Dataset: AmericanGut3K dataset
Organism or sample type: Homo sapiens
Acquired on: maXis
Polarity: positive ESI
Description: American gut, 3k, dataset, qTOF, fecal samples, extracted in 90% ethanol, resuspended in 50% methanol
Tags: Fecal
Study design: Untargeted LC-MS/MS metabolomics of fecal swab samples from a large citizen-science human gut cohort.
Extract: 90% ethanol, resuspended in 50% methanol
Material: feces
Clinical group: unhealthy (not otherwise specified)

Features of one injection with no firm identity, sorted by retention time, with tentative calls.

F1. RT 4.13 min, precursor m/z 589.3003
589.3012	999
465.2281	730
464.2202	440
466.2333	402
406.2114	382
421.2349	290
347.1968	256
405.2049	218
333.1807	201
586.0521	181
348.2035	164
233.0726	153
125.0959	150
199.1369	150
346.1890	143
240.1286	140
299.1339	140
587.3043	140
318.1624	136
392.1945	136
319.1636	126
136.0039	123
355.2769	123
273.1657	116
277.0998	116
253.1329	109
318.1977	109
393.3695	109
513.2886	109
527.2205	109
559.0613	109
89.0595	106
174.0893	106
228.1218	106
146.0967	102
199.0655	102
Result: Tentative composition C33H41N4O6+. This scan alone may not settle the call. Confidence 0.85.
Peaks: 125.0959 C8H13O+; 146.0967 C10H12N+; 228.1218 C11H18NO4+; 253.1329 C16H17N2O+; 277.0998 C22H13+; 299.1339 C12H19N4O5+; 318.1624 C22H22O2+•; 319.1636 C17H23N2O4+; 333.1807 C18H25N2O4+; 346.1890 C22H24N3O+; 347.1968 C19H27N2O4+; 348.2035 C19H28N2O4+•; 392.1945 C23H26N3O3+; 405.2049 C26H29O4+; 406.2114 C24H28N3O3+; 464.2202 C31H30NO3+; 465.2281 C28H33O6+; 466.2333 C26H32N3O5+; 589.3012 precursor

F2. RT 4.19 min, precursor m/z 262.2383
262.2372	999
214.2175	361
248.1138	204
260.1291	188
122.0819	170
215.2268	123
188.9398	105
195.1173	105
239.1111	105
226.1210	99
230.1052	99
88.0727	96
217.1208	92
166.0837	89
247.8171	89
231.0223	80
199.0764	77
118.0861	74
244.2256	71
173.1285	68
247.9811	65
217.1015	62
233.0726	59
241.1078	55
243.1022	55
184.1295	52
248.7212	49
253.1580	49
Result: Tentative composition C14H32NO3+.

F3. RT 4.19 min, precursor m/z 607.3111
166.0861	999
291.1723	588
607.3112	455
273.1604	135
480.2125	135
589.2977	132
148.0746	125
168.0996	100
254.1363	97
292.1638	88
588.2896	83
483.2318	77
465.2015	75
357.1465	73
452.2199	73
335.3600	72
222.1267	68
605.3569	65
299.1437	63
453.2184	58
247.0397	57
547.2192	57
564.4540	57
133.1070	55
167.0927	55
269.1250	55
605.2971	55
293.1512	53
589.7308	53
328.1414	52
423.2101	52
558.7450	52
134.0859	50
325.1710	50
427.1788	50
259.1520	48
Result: Tentative composition C33H43N4O7+. Class: Tetrapyrroles and derivatives. This scan alone may not settle the call. Confidence 0.84.
Peaks: 148.0746 C9H10NO+; 166.0861 C9H12NO2+; 167.0927 C7H11N4O+; 168.0996 C7H12N4O+•; 222.1267 C16H16N+; 273.1604 C16H21N2O2+; 292.1638 C15H22N3O3+; 299.1437 C22H19O+; 423.2101 C21H31N2O7+; 465.2015 C26H29N2O6+; 480.2125 C26H30N3O6+; 589.2977 C33H41N4O6+ (H2O lost); 607.3112 precursor

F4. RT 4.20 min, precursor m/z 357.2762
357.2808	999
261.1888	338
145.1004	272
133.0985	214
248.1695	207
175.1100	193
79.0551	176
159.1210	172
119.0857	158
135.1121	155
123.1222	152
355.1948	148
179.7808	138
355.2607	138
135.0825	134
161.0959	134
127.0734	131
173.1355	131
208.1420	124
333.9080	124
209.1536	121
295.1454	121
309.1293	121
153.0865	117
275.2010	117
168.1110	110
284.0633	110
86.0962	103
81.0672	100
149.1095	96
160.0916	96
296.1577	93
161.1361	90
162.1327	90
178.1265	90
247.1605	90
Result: By mass alone: 145.1004 C11H13+, 135.1121 C5H15N2O2+, 119.0857 C9H11+, 86.0962 C5H12N+, 79.0551 C6H7+.

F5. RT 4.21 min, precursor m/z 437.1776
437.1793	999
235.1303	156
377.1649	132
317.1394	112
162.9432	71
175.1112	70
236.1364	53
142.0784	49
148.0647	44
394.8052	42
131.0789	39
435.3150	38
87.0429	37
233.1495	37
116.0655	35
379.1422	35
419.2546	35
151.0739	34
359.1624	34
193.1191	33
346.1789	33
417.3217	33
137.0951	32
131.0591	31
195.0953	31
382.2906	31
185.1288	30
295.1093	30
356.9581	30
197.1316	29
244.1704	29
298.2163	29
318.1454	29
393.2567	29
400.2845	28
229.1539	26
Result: Tentative composition C20H30NaO9+. This scan alone may not settle the call.

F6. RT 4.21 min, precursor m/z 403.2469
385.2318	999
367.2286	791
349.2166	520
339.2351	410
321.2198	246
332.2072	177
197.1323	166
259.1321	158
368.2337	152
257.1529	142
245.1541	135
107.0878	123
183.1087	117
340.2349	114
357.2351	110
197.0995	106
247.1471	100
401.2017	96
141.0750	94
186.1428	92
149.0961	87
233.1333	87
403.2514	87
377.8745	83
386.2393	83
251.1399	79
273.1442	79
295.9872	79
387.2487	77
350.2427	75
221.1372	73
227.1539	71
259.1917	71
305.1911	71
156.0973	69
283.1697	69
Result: Likely formula C24H34O5 ([M+H]+, ion C24H35O5+).

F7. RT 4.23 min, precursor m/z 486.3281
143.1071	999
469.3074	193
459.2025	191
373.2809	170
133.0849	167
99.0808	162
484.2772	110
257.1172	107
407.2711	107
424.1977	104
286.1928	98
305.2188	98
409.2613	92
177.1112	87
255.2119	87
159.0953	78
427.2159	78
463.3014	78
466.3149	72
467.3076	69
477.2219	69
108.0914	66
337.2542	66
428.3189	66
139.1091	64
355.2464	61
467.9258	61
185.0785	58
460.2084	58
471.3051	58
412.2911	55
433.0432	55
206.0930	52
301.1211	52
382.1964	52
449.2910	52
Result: Likely formula C22H44O10 ([M+NH4]+, ion C22H48NO10+). This scan alone may not settle the call. Confidence 0.83.
Peaks: 99.0808 C6H11O+; 133.0849 C6H13O3+; 143.1071 C8H15O2+; 177.1112 C8H17O4+; 257.1172 C16H17O3+; 355.2464 C20H35O5+; 412.2911 C19H42NO8+ (C3H6O2 lost)
Structure candidates for C22H44O10 [M+NH4]+, most likely first: CCCCCC(=O)OCCOCCOCCOCCOCCOCCOCCOCCO 0.37; none of these 0.63

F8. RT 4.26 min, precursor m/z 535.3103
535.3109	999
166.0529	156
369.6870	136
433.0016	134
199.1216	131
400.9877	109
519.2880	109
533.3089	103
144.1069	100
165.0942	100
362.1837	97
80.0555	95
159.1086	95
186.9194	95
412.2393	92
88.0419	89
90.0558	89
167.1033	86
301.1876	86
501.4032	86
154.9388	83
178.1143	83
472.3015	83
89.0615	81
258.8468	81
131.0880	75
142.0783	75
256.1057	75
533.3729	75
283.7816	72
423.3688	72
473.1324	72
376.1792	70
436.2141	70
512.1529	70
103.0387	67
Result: Tentative composition C24H48NaO11+. Another ion of the same compound would help confirm this.

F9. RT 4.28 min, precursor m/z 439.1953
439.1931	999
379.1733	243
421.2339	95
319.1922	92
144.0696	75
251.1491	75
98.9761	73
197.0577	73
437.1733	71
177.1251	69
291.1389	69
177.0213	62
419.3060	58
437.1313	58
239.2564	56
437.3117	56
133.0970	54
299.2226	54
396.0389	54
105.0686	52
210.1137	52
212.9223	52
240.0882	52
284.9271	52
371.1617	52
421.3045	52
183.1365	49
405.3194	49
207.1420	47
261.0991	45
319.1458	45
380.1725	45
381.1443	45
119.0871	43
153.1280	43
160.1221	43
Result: Tentative composition C20H32NaO9+. This scan alone may not settle the call.

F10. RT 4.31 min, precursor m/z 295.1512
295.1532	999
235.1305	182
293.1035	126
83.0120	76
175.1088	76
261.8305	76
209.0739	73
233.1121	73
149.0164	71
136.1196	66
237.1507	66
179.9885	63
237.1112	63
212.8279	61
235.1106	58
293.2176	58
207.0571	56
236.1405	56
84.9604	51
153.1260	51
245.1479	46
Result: Losses from the precursor: C2H4O2 to 235.1305. By mass alone: 83.0120 C4H3O2+.

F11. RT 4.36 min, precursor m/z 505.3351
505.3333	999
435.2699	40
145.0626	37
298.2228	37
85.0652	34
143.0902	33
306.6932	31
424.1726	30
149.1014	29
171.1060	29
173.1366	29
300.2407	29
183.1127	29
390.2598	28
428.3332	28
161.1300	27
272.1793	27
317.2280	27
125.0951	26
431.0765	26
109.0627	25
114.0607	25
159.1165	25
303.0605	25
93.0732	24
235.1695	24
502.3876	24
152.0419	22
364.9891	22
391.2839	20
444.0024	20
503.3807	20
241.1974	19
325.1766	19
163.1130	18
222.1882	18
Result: Tentative composition C26H49O9+. This scan alone may not settle the call.

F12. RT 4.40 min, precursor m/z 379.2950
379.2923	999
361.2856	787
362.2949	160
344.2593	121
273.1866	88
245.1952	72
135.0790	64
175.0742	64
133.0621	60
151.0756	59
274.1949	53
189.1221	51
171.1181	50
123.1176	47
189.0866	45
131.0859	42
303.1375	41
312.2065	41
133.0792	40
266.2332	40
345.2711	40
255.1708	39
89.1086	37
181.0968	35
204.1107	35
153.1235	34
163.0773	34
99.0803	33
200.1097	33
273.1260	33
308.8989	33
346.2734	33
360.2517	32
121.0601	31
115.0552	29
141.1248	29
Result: Tentative composition C22H39N2O3+. Confidence 0.59.
Peaks: 99.0803 C6H11O+; 123.1176 C9H15+; 131.0859 C10H11+; 151.0756 C9H11O2+; 175.0742 C11H11O2+; 181.0968 C9H13N2O2+; 189.1221 C8H17N2O3+; 255.1708 C13H23N2O3+; 344.2593 C22H34NO2+ (H2O + NH3 lost); 361.2856 C22H37N2O2+ (H2O lost); 379.2923 precursor

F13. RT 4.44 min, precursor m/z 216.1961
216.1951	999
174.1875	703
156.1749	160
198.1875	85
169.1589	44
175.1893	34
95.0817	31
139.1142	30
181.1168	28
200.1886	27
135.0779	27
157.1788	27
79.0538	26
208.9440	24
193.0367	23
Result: Composition C12H26NO2+; not identified further. This scan alone may not settle the call.

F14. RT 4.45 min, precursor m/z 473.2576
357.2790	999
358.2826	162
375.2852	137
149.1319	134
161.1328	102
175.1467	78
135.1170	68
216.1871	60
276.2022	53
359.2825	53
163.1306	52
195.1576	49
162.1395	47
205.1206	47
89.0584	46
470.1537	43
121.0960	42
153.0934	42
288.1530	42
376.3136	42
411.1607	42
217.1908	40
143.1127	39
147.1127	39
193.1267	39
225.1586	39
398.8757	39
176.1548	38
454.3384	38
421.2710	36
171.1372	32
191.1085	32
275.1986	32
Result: Composition C24H41O7S+; not identified further. This scan alone may not settle the call.

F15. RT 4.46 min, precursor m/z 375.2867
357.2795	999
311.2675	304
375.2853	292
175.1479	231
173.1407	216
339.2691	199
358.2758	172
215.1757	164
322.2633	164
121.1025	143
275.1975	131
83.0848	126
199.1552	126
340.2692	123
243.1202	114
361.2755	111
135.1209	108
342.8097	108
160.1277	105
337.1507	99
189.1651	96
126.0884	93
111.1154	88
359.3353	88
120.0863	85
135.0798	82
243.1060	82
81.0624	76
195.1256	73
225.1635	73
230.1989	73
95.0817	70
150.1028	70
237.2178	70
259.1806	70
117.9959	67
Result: Tentative composition C24H39O3+. This scan alone may not settle the call.

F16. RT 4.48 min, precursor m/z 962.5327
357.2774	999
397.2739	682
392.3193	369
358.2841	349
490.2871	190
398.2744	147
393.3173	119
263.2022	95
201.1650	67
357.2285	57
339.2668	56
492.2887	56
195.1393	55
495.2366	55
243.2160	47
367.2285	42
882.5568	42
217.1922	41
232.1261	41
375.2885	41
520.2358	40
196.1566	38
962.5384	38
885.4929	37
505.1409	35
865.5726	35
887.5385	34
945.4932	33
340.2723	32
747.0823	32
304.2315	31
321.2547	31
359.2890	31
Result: Tentative composition C48H84NO14S2+. Another ion of the same compound would help confirm this. Confidence 0.76.
Peaks: 263.2022 C14H31O2S+; 339.2668 C24H35O+; 357.2774 C24H37O2+; 358.2841 C24H38O2+•; 367.2285 C21H35O3S+; 375.2885 C24H39O3+; 392.3193 C21H46NO3S+; 393.3173 C25H45OS+; 490.2871 C20H44NO12+; 962.5384 precursor
